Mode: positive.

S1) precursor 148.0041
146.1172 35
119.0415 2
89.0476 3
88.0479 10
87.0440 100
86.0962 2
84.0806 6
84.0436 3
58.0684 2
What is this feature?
No formula scored well. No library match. It comes off at 0.2 min.

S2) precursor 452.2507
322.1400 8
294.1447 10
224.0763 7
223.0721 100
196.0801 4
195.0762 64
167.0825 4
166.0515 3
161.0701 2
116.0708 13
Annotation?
Ion formula probably C21H34N5O6+. Another ion of the same compound would help confirm this. Confidence 0.70. It comes off at 2.5 min.

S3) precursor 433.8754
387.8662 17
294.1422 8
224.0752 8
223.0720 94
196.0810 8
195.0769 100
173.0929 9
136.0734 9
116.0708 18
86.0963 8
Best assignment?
By mass alone: 116.0708 C5H10NO2+, 86.0963 C5H12N+. No formula scored well. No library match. It comes off at 2.8 min.

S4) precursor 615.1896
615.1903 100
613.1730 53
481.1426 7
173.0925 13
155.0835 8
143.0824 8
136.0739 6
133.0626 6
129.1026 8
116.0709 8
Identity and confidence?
By mass alone: 173.0925 C7H13N2O3+, 129.1026 C6H13N2O+, 116.0709 C5H10NO2+. No formula scored well. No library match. It comes off at 3.0 min.

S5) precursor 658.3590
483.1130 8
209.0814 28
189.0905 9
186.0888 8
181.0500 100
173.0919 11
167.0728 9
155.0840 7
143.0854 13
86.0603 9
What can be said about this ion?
By mass alone: 173.0919 C7H13N2O3+, 143.0854 C11H11+, 86.0603 C4H8NO+. No formula scored well. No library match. It comes off at 3.7 min.

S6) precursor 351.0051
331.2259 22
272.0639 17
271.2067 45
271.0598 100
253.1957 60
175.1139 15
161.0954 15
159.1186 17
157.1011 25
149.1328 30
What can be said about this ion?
By mass alone: 149.1328 C11H17+. No formula scored well. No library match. It comes off at 3.8 min.

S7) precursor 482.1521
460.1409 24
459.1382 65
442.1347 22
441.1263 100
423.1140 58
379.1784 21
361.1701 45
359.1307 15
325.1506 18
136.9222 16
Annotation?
No formula scored well. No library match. It comes off at 4.3 min.

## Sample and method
Source: Acinonyx jubatus
MS platform: maXis
Health: healthy
Material: feces
Data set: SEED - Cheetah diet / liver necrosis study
